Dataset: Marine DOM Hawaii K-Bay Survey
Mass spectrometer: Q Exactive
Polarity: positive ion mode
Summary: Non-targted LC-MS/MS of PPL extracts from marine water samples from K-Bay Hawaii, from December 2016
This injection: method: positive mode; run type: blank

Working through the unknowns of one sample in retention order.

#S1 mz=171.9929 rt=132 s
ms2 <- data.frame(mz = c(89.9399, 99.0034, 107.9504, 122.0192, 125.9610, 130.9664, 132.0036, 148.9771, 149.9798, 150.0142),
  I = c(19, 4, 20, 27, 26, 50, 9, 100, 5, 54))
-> Reads as inorganic or metal-containing ion.

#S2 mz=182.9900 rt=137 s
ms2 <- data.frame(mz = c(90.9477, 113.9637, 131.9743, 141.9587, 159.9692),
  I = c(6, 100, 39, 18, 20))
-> Reads as inorganic or metal-containing ion.

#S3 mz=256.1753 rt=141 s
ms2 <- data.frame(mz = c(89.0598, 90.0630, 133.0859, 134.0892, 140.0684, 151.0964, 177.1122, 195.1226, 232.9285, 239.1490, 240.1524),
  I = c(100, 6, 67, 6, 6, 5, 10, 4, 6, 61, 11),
  assignment = c("C4H9O2+ (piece *CCOCCO)", NA, "C6H13O3+ (piece *CCOCCOCCO)", NA, NA, "C6H15O4+ (piece *OCCOCCOCCO)", "C8H17O4+ (piece *CCOCCOCCOCCO)", "C8H19O5+ (piece *OCCOCCOCCOCCO)", NA, "C10H23O6+ (loss of NH3)", NA))
-> [M+NH4]+ of C10H22O6, probably pentaethylene glycol, OCCOCCOCCOCCOCCO. Class: Organooxygen compounds.
Structure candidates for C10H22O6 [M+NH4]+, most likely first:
  pentaethylene glycol, OCCOCCOCCOCCOCCO 90%
  not listed 10%

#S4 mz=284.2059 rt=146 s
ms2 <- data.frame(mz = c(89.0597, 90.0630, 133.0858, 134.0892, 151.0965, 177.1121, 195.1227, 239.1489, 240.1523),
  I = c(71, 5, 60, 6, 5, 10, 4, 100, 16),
  assignment = c("C4H9O2+", NA, "C6H13O3+", NA, "C6H15O4+", NA, "C8H19O5+ (loss of C4H11NO)", "C10H23O6+ (loss of C2H7N)", NA))
-> Tentatively 3,6,9,12,15-Pentaoxaheptadecan-1-ol, CCOCCOCCOCCOCCOCCO (C12H26O6, [M+NH4]+). Class: Organooxygen compounds.
Structure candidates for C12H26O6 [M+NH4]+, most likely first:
  3,6,9,12,15-Pentaoxaheptadecan-1-ol, CCOCCOCCOCCOCCOCCO 55%
  not listed 45%

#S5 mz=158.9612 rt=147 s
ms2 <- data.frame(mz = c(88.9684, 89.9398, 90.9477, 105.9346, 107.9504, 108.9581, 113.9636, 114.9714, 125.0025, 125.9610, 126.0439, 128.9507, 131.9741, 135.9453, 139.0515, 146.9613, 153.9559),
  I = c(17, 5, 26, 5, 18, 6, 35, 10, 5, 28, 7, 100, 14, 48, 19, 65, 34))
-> Reads as inorganic or metal-containing ion.

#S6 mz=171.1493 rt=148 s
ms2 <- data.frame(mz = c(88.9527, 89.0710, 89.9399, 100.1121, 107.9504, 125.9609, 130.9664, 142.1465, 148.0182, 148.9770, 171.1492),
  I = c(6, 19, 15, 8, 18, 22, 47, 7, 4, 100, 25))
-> Best ion formula, uncertain: C9H19N2O+. Some main peaks are unassigned, so the spectrum may be mixed.

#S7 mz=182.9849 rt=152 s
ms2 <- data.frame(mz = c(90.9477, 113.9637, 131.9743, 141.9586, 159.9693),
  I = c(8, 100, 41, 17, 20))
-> Reads as inorganic or metal-containing ion.

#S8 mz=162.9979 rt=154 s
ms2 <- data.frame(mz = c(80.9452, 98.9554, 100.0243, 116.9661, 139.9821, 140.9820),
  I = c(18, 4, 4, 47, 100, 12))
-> Reads as inorganic or metal-containing ion.

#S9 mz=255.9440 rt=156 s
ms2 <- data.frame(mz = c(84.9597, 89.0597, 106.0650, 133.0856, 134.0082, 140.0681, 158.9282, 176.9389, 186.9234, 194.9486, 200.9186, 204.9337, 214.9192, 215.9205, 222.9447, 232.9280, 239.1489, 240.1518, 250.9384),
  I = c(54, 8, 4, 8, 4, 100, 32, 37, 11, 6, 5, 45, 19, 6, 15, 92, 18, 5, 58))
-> Reads as inorganic or metal-containing ion.

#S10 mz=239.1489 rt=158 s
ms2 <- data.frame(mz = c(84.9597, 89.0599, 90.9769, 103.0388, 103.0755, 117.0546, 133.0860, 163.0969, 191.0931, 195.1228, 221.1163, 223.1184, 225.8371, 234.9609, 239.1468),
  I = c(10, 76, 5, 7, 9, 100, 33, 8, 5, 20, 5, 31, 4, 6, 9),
  assignment = c(NA, "C4H9O2+ (piece *CCOCCO)", NA, "C4H7O3+", "C5H11O2+", "C5H9O3+", "C6H13O3+ (piece *CCOCCOCCO)", "C7H15O4+ (piece *COCCOCCOCCO)", NA, "C8H19O5+ (loss of C2H4O)", NA, "C9H19O6+ (loss of CH4)", NA, NA, "C10H23O6+ (precursor)"))
-> [M+H]+ of C10H22O6, probably pentaethylene glycol, OCCOCCOCCOCCOCCO. Class: Organooxygen compounds.
Structure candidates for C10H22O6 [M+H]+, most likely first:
  pentaethylene glycol, OCCOCCOCCOCCOCCO 80%
  not listed 20%

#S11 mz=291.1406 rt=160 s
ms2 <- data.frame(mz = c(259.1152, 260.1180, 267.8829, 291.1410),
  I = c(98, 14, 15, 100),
  assignment = c("C10H20NaO6+ (loss of CH4O)", NA, NA, "C11H24NaO7+ (precursor)"))
-> Best ion formula, uncertain: C11H24NaO7+. This ion alone may not settle the call.

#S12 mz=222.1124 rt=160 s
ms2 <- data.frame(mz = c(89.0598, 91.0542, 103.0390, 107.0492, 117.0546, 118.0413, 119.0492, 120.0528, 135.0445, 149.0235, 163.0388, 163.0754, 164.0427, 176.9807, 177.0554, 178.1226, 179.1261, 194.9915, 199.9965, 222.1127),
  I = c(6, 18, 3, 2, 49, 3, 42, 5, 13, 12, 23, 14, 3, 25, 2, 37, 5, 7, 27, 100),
  assignment = c(NA, "C7H7+", "C4H7O3+", "C7H7O+", "C5H9O3+", NA, "C8H7O+", NA, "C8H7O2+ (loss of C4H9NO)", "C8H5O3+ (loss of C4H11N)", "C9H7O3+ (loss of C3H9N)", "C10H11O2+ (loss of C2H5NO)", NA, NA, "C10H9O3+ (loss of C2H7N)", "C11H16NO+ (loss of CO2)", NA, NA, NA, "C12H16NO3+ (precursor)"))
-> Best ion formula, uncertain: C12H16NO3+.

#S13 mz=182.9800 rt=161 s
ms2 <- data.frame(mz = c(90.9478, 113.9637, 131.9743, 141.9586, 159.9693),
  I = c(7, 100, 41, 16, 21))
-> Reads as inorganic or metal-containing ion.

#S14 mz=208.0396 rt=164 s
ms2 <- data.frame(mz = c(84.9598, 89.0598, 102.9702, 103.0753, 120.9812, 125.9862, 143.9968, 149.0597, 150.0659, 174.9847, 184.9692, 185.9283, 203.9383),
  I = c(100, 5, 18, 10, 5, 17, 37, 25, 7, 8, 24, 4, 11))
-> Reads as inorganic or metal-containing ion. A better scan would help confirm this.

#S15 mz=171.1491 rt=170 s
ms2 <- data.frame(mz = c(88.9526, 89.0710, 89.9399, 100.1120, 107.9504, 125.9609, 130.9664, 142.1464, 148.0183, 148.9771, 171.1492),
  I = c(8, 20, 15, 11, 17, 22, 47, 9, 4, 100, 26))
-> Best ion formula, uncertain: C9H19N2O+. Some main peaks are unassigned, so the spectrum may be mixed.

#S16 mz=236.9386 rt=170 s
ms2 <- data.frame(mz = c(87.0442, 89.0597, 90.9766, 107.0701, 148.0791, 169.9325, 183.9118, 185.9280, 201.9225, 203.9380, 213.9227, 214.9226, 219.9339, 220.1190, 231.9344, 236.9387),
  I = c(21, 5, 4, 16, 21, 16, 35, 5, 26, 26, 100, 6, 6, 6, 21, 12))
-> Reads as inorganic or metal-containing ion.

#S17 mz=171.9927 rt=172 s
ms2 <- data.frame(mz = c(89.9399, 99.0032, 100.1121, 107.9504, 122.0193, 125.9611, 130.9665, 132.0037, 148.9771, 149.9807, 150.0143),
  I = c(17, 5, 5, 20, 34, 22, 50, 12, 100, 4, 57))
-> Reads as inorganic or metal-containing ion.

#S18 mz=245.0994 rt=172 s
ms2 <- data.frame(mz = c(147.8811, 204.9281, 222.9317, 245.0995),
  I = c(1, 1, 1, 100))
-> Best ion formula, uncertain: C9H18NaO6+. This ion alone may not settle the call.

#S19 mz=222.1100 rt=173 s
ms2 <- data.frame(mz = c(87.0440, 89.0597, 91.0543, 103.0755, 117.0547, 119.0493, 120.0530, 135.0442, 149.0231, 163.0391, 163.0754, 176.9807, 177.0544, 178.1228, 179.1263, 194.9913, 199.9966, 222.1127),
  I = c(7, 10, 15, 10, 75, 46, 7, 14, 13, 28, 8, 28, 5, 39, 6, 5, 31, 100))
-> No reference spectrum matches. No confident formula. By mass alone: 117.0547 C5H9O3+, 103.0755 C5H11O2+, 89.0597 C4H9O2+, 87.0440 C4H7O2+.
